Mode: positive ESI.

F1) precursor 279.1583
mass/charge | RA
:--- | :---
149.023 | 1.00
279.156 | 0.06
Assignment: Ion C16H23O4+, likely [M+H]+ of C16H22O4; structure open. Likely class: Benzene and substituted derivatives. Estimated probability 0.73. Retention 2034 s.
Peak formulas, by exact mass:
149.023 C8H5O3+
Structure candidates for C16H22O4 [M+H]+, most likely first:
Diisobutyl phthalate, CC(C)COC(=O)c1ccccc1C(=O)OCC(C)C, p=25%
Dibutyl phthalate, CCCCOC(=O)c1ccccc1C(=O)OCCCC, p=5%
Octyl hydrogen phthalate, CCCCCCCCOC(=O)c1ccccc1C(=O)O, p=4%
not listed, p=66%

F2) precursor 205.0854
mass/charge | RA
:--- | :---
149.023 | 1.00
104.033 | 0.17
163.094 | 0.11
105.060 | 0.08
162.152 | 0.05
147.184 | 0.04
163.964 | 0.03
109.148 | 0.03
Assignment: Tentative composition C12H13O3+. Estimated probability 0.66. Retention 2034 s.
Peak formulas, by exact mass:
149.023 C8H5O3+

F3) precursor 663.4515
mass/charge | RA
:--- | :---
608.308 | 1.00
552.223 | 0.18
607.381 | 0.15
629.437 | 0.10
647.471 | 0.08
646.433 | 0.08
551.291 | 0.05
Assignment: Ion formula C42H64O4P+; adduct and structure open. This scan alone may not settle the call. Some main peaks are unassigned, so the spectrum may be mixed. Retention 2046 s.

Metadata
Instrument: LTQ Velos ETD
Run type: blank
Method: LC-MS/MS lipidomics, positive mode
Study: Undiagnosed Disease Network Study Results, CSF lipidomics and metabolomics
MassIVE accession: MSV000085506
